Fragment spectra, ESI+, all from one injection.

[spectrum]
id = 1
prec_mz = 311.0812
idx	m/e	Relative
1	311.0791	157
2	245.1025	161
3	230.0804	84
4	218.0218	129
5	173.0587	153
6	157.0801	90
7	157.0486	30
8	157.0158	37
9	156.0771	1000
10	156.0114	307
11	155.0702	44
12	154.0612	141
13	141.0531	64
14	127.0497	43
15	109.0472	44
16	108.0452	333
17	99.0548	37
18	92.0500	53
Likely Sulfadimethoxine, COc1cc(NS(=O)(=O)c2ccc(N)cc2)nc(OC)n1 (C12H14N4O4S, [M+H]+). Class: Benzene and substituted derivatives. Estimated probability 0.78. Elutes at 4.4 min.
Structure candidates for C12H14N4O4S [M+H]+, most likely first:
  Sulfadimethoxine, COc1cc(NS(=O)(=O)c2ccc(N)cc2)nc(OC)n1 78%
  sulphamoprine, COc1cc(OC)nc(NS(=O)(=O)c2ccc(N)cc2)n1 9%
  Sulfadoxine, COc1ncnc(NS(=O)(=O)c2ccc(N)cc2)c1OC 5%
  other 8%
Annotated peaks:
  m/z 92.0500 C6H6N+ from *c1ccc(N)cc1
  m/z 108.0452 C6H6NO+
  m/z 127.0497 C5H7N2O2+
  m/z 154.0612 C6H8N3O2+ from *Nc1cc(OC)nc(OC)n1
  m/z 155.0702 C8H11O3+
  m/z 156.0114 C6H6NO2S+ from *S(=O)(=O)c1ccc(N)cc1
  m/z 156.0771 C6H10N3O2+ from *Nc1cc(OC)nc(OC)n1
  m/z 245.1025 C12H13N4O2+
  m/z 311.0791 precursor

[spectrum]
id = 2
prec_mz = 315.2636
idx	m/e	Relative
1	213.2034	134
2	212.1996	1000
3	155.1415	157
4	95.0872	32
Tentatively 2-[3-(decanoylamino)propyl-dimethylazaniumyl]acetate, CCCCCCCCCC(=O)NCCC[N+](C)(C)CC(=O)[O-] (C17H34N2O3, [M+H]+). Estimated probability 0.54. Elutes at 5.1 min.
Structure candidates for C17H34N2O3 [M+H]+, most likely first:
  2-[3-(decanoylamino)propyl-dimethylazaniumyl]acetate, CCCCCCCCCC(=O)NCCC[N+](C)(C)CC(=O)[O-] 54%
  other 46%
Annotated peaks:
  m/z 155.1415 C10H19O+
  m/z 212.1996 C13H26NO+

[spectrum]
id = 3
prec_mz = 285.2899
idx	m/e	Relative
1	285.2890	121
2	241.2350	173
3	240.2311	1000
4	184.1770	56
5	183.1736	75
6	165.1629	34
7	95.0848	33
[M+H]+ of C17H36N2O; probably N-[3-(Dimethylamino)propyl]dodecanamide, CCCCCCCCCCCC(=O)NCCCN(C)C or a near isomer. Class: Fatty Acyls. Estimated probability 0.90. Elutes at 6.0 min.
Structure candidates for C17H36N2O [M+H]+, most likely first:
  N-[3-(Dimethylamino)propyl]dodecanamide, CCCCCCCCCCCC(=O)NCCCN(C)C 90%
  other 10%
Annotated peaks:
  m/z 183.1736 C12H23O+
  m/z 240.2311 C15H30NO+
  m/z 285.2890 precursor

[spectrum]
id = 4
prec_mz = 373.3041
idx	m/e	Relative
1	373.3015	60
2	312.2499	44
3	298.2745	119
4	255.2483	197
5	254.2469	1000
[M+H]+ of C20H40N2O4; a weak lead is CCCCCCCCCCCCCC(=O)NCCN(CCO)CC(=O)O or something close to it. Estimated probability 0.62. Elutes at 6.6 min.
Structure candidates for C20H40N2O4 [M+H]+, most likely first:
  CCCCCCCCCCCCCC(=O)NCCN(CCO)CC(=O)O 62%
  other 38%
Annotated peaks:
  m/z 254.2469 C16H32NO+
  m/z 298.2745 C18H36NO2+
  m/z 312.2499 C18H34NO3+
  m/z 373.3015 precursor

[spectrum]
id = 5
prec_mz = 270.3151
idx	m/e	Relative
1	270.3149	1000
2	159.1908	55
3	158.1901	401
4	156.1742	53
Likely Dimethyldioctylammonium, CCCCCCCC[N+](C)(C)CCCCCCCC (C18H40N, [M]+). Class: Organonitrogen compounds. Estimated probability 0.83. Elutes at 7.1 min.
Structure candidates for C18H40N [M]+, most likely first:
  Dimethyldioctylammonium, CCCCCCCC[N+](C)(C)CCCCCCCC 83%
  other 17%
Annotated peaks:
  m/z 156.1742 C10H22N+
  m/z 158.1901 C10H24N+
  m/z 270.3149 precursor

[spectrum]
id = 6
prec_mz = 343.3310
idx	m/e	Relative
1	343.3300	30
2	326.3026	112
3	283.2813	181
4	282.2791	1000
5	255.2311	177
Likely formula C20H42N2O2 ([M+H]+, ion C20H43N2O2+). Estimated probability 0.99. Elutes at 7.3 min.
Structure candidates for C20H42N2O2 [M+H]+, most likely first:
  N-[2-(2-hydroxyethylamino)ethyl]hexadecanamide, CCCCCCCCCCCCCCCC(=O)NCCNCCO 30%
  CCCCCCCCCCCCCCCC(=O)N(CCN)CCO (in silico) 9%
  other 61%
Annotated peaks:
  m/z 255.2311 C16H31O2+
  m/z 282.2791 C18H36NO+
  m/z 326.3026 C20H40NO2+
  m/z 343.3300 precursor

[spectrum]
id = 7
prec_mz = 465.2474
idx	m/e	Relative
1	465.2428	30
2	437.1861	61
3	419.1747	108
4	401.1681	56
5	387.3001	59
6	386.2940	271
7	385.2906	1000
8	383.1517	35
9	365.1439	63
[M+Na]+ of C20H42O8S; a weak lead is CCCCCCCCCCCCOCCOCCOCCOCCOS(=O)(=O)O or something close to it. Estimated probability 0.66. Elutes at 7.7 min.
Structure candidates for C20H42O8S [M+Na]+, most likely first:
  CCCCCCCCCCCCOCCOCCOCCOCCOS(=O)(=O)O 66%
  other 34%
Annotated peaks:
  m/z 385.2906 C20H42NaO5+

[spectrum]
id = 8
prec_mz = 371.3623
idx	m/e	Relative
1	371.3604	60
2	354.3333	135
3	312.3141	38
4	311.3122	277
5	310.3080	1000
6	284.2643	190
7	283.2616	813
Likely formula C22H46N2O2 ([M+H]+, ion C22H47N2O2+). Estimated probability 0.98. Elutes at 8.1 min.
Structure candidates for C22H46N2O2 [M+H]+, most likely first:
  N-[2-(2-hydroxyethylamino)ethyl]octadecanamide, CCCCCCCCCCCCCCCCCC(=O)NCCNCCO 30%
  N-(2-aminoethyl)-N-(2-hydroxyethyl)octadecanamide, CCCCCCCCCCCCCCCCCC(=O)N(CCN)CCO 3%
  other 67%
Annotated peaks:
  m/z 283.2616 C18H35O2+
  m/z 310.3080 C20H40NO+
  m/z 354.3333 C22H44NO2+
  m/z 371.3604 precursor

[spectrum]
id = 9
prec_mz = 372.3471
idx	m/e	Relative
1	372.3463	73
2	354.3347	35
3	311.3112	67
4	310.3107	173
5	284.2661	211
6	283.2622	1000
Likely formula C22H45NO3 ([M+H]+, ion C22H46NO3+). Estimated probability 0.82. Elutes at 8.1 min.
Structure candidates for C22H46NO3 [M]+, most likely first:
  2-hexadecanoyloxyethyl-(2-hydroxyethyl)-dimethylazanium, CCCCCCCCCCCCCCCC(=O)OCC[N+](C)(C)CCO 11%
  other 89%
Annotated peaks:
  m/z 283.2622 C18H35O2+
  m/z 310.3107 C20H40NO+
  m/z 372.3463 precursor

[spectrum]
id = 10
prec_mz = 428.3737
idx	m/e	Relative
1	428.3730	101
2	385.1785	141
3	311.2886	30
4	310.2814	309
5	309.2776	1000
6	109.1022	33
[M]+ of C25H50NO4; a weak lead is CCCCCCCCC=CCCCCCCCC(=O)OCC[N+](C)(CCO)CCO or something close to it. Estimated probability 0.59. Elutes at 8.1 min.
Structure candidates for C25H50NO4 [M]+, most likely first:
  CCCCCCCCC=CCCCCCCCC(=O)OCC[N+](C)(CCO)CCO 59%
  other 41%
Annotated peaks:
  m/z 309.2776 C20H37O2+
  m/z 428.3730 precursor

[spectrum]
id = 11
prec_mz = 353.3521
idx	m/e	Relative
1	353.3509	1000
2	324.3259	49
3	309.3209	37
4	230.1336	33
Ion formula C22H45N2O+; adduct and structure open. A better scan would help confirm this. Elutes at 8.4 min.

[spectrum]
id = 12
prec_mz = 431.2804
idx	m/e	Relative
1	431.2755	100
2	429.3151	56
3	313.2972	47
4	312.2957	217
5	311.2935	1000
Ion formula C26H39O5+; adduct and structure open. A better scan would help confirm this. Elutes at 8.7 min.

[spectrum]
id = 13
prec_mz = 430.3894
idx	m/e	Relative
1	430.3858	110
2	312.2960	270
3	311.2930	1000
[M]+ of C25H52NO4; a weak lead is bis(2-hydroxyethyl)-methyl-(2-octadecanoyloxyethyl)azanium, CCCCCCCCCCCCCCCCCC(=O)OCC[N+](C)(CCO)CCO or something close to it. Estimated probability 0.62. Elutes at 8.7 min.
Structure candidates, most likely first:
  bis(2-hydroxyethyl)-methyl-(2-octadecanoyloxyethyl)azanium, CCCCCCCCCCCCCCCCCC(=O)OCC[N+](C)(CCO)CCO as [M]+ 62%
  2-(2-prop-2-enoxyethoxy)ethyl octadecanoate, C=CCOCCOCCOC(=O)CCCCCCCCCCCCCCCCC as [M+NH4]+ 4%
  2-[2-[2-(methylamino)ethoxy]ethoxy]ethyl octadecanoate, CCCCCCCCCCCCCCCCCC(=O)OCCOCCOCCNC as [M+H]+ 3%
  other 31%
Annotated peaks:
  m/z 311.2930 C20H39O2+
  m/z 430.3858 precursor

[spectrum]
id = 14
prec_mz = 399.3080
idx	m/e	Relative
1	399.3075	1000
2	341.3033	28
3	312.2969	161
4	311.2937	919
[M+Na]+ of C21H44O5; a weak lead is 2-[2-[2-(2-tridecan-7-yloxyethoxy)ethoxy]ethoxy]ethanol, CCCCCCC(CCCCCC)OCCOCCOCCOCCO or something close to it. Class: Organooxygen compounds. Another ion of the same compound would help confirm this. Estimated probability 0.51. Elutes at 8.9 min.
Annotated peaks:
  m/z 311.2937 C20H39O2+
  m/z 399.3075 precursor

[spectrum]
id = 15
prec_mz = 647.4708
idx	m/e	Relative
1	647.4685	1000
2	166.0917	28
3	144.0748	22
Ion formula probably C33H68NaO10+. Another ion of the same compound would help confirm this. Elutes at 9.7 min.

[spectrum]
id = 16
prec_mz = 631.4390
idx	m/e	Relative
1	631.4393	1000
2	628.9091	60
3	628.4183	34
Ion formula C32H64NaO10+; adduct and structure open. Another ion of the same compound would help confirm this. Elutes at 9.8 min.

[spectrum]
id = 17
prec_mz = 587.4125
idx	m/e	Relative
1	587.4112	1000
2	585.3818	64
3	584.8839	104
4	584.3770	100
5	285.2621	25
Ion formula C30H60NaO9+; adduct and structure open. Another ion of the same compound would help confirm this. Elutes at 9.8 min.

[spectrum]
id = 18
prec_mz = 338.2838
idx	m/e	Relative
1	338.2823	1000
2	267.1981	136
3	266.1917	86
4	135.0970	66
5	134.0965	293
Likely CC(C)(C)CC(C)(C)c1ccc(Nc2ccc(C(C)(C)C)cc2)cc1 (C24H35N, [M+H]+). Class: Benzene and substituted derivatives. Estimated probability 0.75. Elutes at 10.9 min.
Structure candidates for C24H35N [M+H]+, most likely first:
  CC(C)(C)CC(C)(C)c1ccc(Nc2ccc(C(C)(C)C)cc2)cc1 75%
  other 25%
Annotated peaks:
  m/z 134.0965 C9H12N+
  m/z 266.1917 C19H24N+ from *C(C)(C)c1ccc(Nc2ccc(C(C)(C)C)cc2)cc1
  m/z 338.2823 precursor

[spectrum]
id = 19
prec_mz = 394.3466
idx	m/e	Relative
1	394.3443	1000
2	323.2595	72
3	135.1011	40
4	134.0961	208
Tentatively DODPA, CC(C)(C)CC(C)(C)c1ccc(Nc2ccc(C(C)(C)CC(C)(C)C)cc2)cc1 (C28H43N, [M+H]+). Class: Benzene and substituted derivatives. Estimated probability 0.57. Elutes at 11.9 min.
Structure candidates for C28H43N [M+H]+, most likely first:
  DODPA, CC(C)(C)CC(C)(C)c1ccc(Nc2ccc(C(C)(C)CC(C)(C)C)cc2)cc1 57%
  CCCCCC(C)(C)c1ccc(Nc2ccc(C(C)(C)CCCCC)cc2)cc1 5%
  CCC(C)(C)C(C)(C)c1ccc(Nc2ccc(C(C)(C)C(C)(C)CC)cc2)cc1 5%
  other 33%
Annotated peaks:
  m/z 134.0961 C9H12N+
  m/z 394.3443 precursor

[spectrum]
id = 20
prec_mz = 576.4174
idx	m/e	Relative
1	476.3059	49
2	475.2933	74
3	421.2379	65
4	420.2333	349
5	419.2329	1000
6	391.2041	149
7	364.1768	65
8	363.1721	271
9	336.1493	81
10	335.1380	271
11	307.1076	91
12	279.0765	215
Ranked ion formulas (unconfirmed): C34H59NO4P+ 0.12. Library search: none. Elutes at 12.1 min.

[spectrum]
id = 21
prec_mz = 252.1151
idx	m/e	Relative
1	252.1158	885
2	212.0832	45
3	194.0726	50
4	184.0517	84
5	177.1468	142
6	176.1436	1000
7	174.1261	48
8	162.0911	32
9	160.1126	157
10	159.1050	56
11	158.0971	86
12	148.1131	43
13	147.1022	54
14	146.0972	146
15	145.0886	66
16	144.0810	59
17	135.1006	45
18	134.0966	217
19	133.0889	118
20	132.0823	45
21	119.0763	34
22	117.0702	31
Ranked ion formulas (unconfirmed): C14H19ClNO+ 0.31. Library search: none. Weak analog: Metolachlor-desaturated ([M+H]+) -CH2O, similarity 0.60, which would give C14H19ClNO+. Elutes at 14.2 min.

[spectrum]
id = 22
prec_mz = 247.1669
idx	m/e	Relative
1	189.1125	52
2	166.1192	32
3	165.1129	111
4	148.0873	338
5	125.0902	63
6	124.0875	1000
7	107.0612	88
Ion formula probably C12H19N6+. Estimated probability 0.74. Elutes at 14.2 min.
Annotated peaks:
  m/z 107.0612 C6H7N2+
  m/z 124.0875 C6H10N3+
  m/z 148.0873 C8H10N3+
  m/z 165.1129 C8H13N4+
  m/z 189.1125 C10H13N4+

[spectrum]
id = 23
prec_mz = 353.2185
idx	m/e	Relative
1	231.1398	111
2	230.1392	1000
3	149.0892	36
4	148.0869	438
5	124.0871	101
Ranked ion formulas (unconfirmed): C17H29N4O4+ 0.18. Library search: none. Elutes at 14.3 min.

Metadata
Study organism: Homo sapiens
Instrument: maXis
Sample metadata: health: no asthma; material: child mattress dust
Title: Mattress Dust
